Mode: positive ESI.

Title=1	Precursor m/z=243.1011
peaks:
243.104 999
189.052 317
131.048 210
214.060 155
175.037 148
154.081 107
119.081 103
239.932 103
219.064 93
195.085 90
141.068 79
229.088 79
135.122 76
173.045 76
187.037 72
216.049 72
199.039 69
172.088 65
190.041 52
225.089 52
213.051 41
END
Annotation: Ion formula probably C15H15O3+. Elutes at 281 s.

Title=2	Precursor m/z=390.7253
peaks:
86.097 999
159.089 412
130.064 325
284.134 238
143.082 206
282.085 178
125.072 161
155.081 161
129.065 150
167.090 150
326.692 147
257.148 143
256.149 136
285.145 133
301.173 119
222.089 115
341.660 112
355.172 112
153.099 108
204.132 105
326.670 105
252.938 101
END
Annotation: Low-mass fragments fit 125.072 C6H9N2O+, 86.097 C5H12N+. Often a marker: 86.097 (leucine or isoleucine immonium); isomers are possible. No formula scored well. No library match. Elutes at 283 s.

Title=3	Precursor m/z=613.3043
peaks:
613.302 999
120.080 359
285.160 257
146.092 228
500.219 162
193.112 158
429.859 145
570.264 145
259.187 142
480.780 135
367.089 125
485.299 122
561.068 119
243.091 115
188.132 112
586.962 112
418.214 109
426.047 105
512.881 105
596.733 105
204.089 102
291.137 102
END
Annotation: Ion C35H41N4O6+, likely [M+H]+ of C35H40N4O6; structure open. A better scan would help confirm this. Elutes at 294 s.
Peak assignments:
- 120.080 C8H10N+
- 146.092 C5H12N3O2+
- 243.091 C17H11N2+
- 285.160 C17H21N2O2+
- 291.137 C20H19O2+
- 367.089 C19H15N2O6+
- 570.264 C33H36N3O6+ (loss of C2H5N)
- 613.302 C35H41N4O6+ (precursor)

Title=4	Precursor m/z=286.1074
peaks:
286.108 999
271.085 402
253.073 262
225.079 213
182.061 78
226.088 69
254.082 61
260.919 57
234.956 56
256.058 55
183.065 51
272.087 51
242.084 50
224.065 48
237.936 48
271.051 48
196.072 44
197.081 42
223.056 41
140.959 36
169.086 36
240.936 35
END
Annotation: Tentatively Arborinine, COc1cc2c(c(O)c1OC)c(=O)c1ccccc1n2C or a related isomer (C16H15NO4, [M+H]+). Elutes at 295 s.
Peak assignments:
- 182.061 C12H8NO+ (loss of C4H8O3)
- 183.065 C9H11O4+ (loss of C7H5N)
- 197.081 C10H13O4+ (loss of C6H3N)
- 226.088 C14H12NO2+ (loss of C2H4O2)
- 254.082 C15H12NO3+ (loss of CH4O)
- 256.058 C14H10NO4+ (loss of C2H6)
- 286.108 C16H16NO4+ (precursor)
Possible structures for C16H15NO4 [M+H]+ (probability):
- Arborinine, COc1cc2c(c(O)c1OC)c(=O)c1ccccc1n2C: 0.25
- 2-hydroxy-1,3-dimethoxy-10-methylacridin-9-one, COc1cc2c(c(OC)c1O)c(=O)c1ccccc1n2C: 0.13
- 1-Hydroxy-3,4-dimethoxy-10-methylacridan-9-one, COc1cc(O)c2c(=O)c3ccccc3n(C)c2c1OC: 0.06
- COc1cc(OC)c2c(=O)c3ccccc3n(C)c2c1O (in silico): 0.03
- none of these: 0.53

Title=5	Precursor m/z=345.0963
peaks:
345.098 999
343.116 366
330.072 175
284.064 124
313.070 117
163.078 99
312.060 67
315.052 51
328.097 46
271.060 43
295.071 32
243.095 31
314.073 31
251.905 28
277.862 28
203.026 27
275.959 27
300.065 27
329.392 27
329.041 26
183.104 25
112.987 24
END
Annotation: Ion formula probably C18H17O7+. Elutes at 296 s.

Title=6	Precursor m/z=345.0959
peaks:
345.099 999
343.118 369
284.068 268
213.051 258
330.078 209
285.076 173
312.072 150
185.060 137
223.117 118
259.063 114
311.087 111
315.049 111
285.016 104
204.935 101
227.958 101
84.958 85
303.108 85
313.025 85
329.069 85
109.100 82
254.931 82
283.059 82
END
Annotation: Ion formula probably C18H17O7+. Elutes at 297 s.

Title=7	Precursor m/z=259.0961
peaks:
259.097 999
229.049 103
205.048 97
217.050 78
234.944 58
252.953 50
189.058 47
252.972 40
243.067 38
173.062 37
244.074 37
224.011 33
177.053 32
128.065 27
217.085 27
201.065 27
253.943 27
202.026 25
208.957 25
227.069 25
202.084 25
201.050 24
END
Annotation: Composition C15H15O4+; not identified further. Elutes at 302 s.

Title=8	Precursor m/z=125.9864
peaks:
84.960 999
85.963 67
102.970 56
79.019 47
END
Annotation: Reads as calcium adduct ion (CaC3H4NO2+). A better scan would help confirm this. Elutes at 302 s.

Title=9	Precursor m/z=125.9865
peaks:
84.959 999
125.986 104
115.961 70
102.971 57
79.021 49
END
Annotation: Reads as calcium adduct ion (CaC3H4NO2+). Elutes at 304 s.

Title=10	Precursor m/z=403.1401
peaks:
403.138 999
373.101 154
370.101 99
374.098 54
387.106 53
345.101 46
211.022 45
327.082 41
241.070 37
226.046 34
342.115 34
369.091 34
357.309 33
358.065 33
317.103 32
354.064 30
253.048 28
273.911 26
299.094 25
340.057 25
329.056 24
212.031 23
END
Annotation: Ion C21H23O8+, likely [M+H]+ of C21H22O8; structure open. Elutes at 305 s.

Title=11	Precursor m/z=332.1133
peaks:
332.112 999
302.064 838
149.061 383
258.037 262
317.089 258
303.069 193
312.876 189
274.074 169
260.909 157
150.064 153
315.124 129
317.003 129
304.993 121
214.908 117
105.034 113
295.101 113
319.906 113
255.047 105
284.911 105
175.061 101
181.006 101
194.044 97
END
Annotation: Composition C17H18NO6+; not identified further. A better scan would help confirm this. Elutes at 307 s.

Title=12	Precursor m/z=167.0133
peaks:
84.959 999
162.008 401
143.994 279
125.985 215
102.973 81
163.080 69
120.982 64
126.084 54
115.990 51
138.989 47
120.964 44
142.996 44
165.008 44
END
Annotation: Likely inorganic or metal-containing ion. Elutes at 307 s.

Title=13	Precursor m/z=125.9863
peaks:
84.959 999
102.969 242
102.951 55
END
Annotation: Reads as calcium adduct ion (CaC3H4NO2+). A better scan would help confirm this. Elutes at 308 s.

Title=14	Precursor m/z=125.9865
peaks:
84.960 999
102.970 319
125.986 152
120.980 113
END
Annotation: Reads as calcium adduct ion (CaC3H4NO2+). Elutes at 309 s.

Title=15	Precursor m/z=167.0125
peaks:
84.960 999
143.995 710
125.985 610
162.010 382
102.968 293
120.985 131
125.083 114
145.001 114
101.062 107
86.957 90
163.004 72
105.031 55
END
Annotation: Likely inorganic or metal-containing ion. Elutes at 309 s.

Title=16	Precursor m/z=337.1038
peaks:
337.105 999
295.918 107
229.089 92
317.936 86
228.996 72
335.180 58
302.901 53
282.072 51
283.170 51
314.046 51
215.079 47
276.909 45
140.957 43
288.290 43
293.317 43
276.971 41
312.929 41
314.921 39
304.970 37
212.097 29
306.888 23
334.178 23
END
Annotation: Ion formula probably C18H18NaO5+. Another ion of the same compound would help confirm this. Elutes at 312 s.

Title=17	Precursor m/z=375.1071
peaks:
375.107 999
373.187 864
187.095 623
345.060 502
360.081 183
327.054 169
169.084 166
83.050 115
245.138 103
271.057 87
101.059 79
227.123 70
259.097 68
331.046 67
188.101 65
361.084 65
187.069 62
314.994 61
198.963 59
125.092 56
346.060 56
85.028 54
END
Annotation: Ion C19H19O8+, likely [M+H]+ of C19H18O8; structure open. Elutes at 312 s.

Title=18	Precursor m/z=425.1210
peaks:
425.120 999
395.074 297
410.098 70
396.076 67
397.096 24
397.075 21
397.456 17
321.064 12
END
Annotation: Ion C21H22NaO8+, likely [M+Na]+ of C21H22O8; structure open. A better scan would help confirm this. Elutes at 314 s.
Peak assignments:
- 395.074 C19H16NaO8+ (loss of C2H6)
- 425.120 C21H22NaO8+ (precursor)

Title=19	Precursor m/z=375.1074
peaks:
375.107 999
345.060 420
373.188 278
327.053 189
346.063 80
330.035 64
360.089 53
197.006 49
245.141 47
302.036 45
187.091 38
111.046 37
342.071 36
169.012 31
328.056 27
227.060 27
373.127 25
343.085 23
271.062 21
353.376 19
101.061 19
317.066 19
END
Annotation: Composition C19H19O8+; not identified further. A better scan would help confirm this. Elutes at 315 s.

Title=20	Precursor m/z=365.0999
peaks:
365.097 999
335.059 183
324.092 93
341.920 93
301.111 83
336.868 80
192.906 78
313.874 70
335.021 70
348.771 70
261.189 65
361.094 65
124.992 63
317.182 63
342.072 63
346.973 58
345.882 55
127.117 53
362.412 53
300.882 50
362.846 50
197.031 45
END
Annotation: Composition C19H18NaO6+; not identified further. A better scan would help confirm this. Elutes at 318 s.

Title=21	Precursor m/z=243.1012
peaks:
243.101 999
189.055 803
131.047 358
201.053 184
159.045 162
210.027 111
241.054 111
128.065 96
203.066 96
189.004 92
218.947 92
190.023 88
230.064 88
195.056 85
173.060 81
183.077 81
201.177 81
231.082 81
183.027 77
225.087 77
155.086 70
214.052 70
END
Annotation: Composition C15H15O3+; not identified further. Elutes at 319 s.

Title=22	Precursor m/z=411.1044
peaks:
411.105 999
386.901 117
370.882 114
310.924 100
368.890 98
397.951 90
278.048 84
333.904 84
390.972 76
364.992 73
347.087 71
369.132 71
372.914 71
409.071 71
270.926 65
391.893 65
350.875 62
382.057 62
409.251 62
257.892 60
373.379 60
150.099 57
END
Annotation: Ion formula probably C20H20NaO8+. Another ion of the same compound would help confirm this. Elutes at 320 s.

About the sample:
Species: Citrus sinensis
Instrument: maXis 4G
Preparation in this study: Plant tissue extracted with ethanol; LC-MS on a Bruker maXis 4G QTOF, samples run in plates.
Sample metadata: health: Sick; material: Budwood; hlb disease rating: 3.5; strain: Parson Brown; genotype: rootstock: Sour Orange
Data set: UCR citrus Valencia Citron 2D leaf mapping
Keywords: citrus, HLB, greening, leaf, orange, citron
